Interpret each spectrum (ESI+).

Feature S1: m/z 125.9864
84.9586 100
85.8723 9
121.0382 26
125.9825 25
Likely calcium adduct ion: CaC3H4NO2+. This scan alone may not settle the call. Retention 0.8 min.

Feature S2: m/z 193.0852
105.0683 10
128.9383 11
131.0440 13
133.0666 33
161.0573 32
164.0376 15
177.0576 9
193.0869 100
Ion formula C11H13O3+; adduct and structure open. This scan alone may not settle the call. Much of the strong signal is not assigned to this ion. Retention 1.9 min.

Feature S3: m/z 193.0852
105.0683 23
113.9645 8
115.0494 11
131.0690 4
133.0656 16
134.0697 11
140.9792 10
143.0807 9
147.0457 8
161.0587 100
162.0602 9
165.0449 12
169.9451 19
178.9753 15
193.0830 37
Ion formula C11H13O3+; adduct and structure open. This scan alone may not settle the call. Retention 2.0 min.
Peaks: 133.0656 = C9H9O+ (loss of C2H4O2); 161.0587 = C10H9O2+ (loss of CH4O)

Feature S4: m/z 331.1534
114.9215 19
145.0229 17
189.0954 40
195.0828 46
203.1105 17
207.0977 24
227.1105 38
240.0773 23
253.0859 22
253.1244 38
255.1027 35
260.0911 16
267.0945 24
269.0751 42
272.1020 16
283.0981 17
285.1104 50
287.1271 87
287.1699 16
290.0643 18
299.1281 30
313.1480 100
C19H23O5+; most likely C19H22O5 as [M+H]+. No structure assigned. Much of the strong signal is not assigned to this ion. Retention 2.7 min.

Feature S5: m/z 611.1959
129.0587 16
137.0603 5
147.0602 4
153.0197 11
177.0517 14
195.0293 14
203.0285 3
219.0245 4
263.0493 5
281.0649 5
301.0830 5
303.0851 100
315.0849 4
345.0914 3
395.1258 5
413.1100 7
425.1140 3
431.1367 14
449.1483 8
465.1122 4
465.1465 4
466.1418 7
Tentatively Hesperidin, COc1ccc(C2CC(=O)c3c(O)cc(OC4OC(COC5OC(C)C(O)C(O)C5O)C(O)C(O)C4O)cc3O2)cc1O or a related isomer (C28H34O15, [M+H]+). Retention 3.0 min.
Peaks: 137.0603 = C8H9O2+; 195.0293 = C9H7O5+; 281.0649 = C13H13O7+; 303.0851 = C16H15O6+; 413.1100 = C18H21O11+; 431.1367 = C15H27O14+
Candidates for C28H34O15 [M+H]+, with the chance of each: Hesperidin, COc1ccc(C2CC(=O)c3c(O)cc(OC4OC(COC5OC(C)C(O)C(O)C5O)C(O)C(O)C4O)cc3O2)cc1O (65%); Clematin, COc1cc(C2CC(=O)c3c(O)cc(OC4OC(COC5OC(C)C(O)C(O)C5O)C(O)C(O)C4O)cc3O2)ccc1O (4%); Neohesperidin, COc1ccc(C2CC(=O)c3c(O)cc(OC4OC(CO)C(O)C(O)C4OC4OC(C)C(O)C(O)C4O)cc3O2)cc1O (4%); COc1ccc(C=CC(=O)c2c(O)cc(OC3OC(CO)C(O)C(O)C3OC3OC(C)C(O)C(O)C3O)cc2O)cc1O (3%); other (24%)

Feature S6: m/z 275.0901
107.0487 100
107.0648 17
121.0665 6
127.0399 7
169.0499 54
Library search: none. Candidate ion formulas, none certain: C15H15O5+ (72% of fragment height). Top candidate: [M+H]+ of C15H14O5. Assuming C15H15O5+: peaks explained: 169.0499 C8H9O4+, 127.0399 C6H7O3+, 107.0487 C7H7O+. Retention 3.1 min.

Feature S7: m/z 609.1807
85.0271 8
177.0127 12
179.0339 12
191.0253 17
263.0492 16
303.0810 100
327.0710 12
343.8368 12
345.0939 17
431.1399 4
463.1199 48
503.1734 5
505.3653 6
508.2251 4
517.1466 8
Ion formula probably C28H33O15+. Retention 3.2 min.
Peaks: 85.0271 = C4H5O2+; 179.0339 = C9H7O4+; 327.0710 = C14H15O9+; 345.0939 = C18H17O7+; 463.1199 = C22H23O11+

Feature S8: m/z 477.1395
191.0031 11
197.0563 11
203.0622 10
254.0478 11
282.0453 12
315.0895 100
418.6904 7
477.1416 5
Ion formula probably C23H25O11+. This scan alone may not settle the call. Retention 3.4 min.

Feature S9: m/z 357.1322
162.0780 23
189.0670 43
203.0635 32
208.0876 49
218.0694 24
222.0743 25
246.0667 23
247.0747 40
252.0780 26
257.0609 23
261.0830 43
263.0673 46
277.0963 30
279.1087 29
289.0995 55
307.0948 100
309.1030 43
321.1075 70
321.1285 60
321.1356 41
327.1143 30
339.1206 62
Ion formula C20H21O6+; adduct and structure open. This scan alone may not settle the call. Much of the strong signal is not assigned to this ion. Retention 3.7 min.

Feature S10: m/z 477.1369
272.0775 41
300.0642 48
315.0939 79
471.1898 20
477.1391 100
Ion formula C23H25O11+; adduct and structure open. Retention 3.7 min.

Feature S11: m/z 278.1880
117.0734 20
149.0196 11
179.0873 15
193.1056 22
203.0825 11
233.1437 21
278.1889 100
Ion formula probably C20H24N+. This scan alone may not settle the call. Much of the strong signal is not assigned to this ion. Retention 4.0 min.

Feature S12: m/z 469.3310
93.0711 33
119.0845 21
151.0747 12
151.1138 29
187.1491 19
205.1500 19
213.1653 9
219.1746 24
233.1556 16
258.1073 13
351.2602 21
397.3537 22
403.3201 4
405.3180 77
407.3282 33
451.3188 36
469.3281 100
Ion formula probably C30H45O4+. This scan alone may not settle the call. Retention 4.5 min.

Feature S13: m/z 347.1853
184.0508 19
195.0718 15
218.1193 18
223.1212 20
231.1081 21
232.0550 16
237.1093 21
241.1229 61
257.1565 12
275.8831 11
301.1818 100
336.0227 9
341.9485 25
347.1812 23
Ion formula C20H27O5+; adduct and structure open. Retention 4.5 min.

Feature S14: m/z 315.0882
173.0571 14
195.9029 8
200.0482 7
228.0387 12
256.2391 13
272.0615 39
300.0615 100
Ion formula probably C17H15O6+. Retention 4.8 min.
Peaks: 300.0615 = C16H12O6+•
Candidates for C17H14O6 [M+H]+, with the chance of each: Velutin, COc1cc(O)c2c(=O)cc(-c3ccc(O)c(OC)c3)oc2c1 (30%); other (70%)

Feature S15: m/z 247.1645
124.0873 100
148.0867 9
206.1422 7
Ion formula probably C12H19N6+. Retention 4.9 min.
Peaks: 124.0873 = C6H10N3+; 148.0867 = C8H10N3+ (loss of C4H9N3)

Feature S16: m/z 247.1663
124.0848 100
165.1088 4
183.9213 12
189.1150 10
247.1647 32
Ion formula probably C12H19N6+. This scan alone may not settle the call. Much of the strong signal is not assigned to this ion. Retention 5.1 min.

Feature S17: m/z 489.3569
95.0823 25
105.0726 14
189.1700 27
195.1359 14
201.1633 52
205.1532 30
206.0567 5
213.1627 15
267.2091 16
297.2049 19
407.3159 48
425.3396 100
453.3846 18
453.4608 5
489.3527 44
Ion formula probably C30H49O5+. Retention 5.1 min.
Peaks: 201.1633 = C15H21+; 213.1627 = C16H21+; 267.2091 = C20H27+; 297.2049 = C17H29O4+; 407.3159 = C25H43O4+ (loss of C5H6O); 425.3396 = C29H45O2+ (loss of CH2O2 + H2O); 489.3527 = precursor

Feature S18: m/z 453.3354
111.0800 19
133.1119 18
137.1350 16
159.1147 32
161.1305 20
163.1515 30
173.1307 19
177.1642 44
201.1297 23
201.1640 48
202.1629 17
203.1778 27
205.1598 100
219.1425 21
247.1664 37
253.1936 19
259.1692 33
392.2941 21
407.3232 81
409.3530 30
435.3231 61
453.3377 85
Ion formula C30H45O3+; adduct and structure open. Retention 5.2 min.

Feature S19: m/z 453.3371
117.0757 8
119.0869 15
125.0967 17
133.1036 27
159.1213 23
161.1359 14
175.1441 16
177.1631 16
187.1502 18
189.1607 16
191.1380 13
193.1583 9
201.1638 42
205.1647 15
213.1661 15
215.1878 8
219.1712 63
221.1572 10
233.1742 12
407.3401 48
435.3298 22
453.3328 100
Ion formula C30H45O3+; adduct and structure open. Much of the strong signal is not assigned to this ion. Retention 5.2 min.

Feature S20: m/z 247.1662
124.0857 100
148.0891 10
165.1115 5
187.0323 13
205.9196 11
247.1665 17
Ion formula probably C12H19N6+. This scan alone may not settle the call. Retention 5.3 min.
Peaks: 124.0857 = C6H10N3+; 247.1665 = precursor

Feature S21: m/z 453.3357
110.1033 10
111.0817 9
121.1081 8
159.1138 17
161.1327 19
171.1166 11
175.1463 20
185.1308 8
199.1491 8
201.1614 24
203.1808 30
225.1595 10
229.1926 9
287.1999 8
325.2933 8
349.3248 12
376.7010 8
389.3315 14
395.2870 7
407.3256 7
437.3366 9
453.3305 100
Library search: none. No formula scored well. By mass alone: 171.1166 C13H15+, 161.1327 C12H17+. Retention 5.4 min.

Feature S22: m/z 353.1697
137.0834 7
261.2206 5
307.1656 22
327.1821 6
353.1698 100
Ion formula probably C20H26NaO4+. This scan alone may not settle the call. Retention 5.5 min.
Peaks: 307.1656 = C19H24NaO2+ (loss of CH2O2); 353.1698 = precursor

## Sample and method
Organism: Rosmarinus officinalis
Instrument: Maxis II qTOF
Method: Maxis II qTOF
Material: stem
Setting: plant zone 2
Dataset: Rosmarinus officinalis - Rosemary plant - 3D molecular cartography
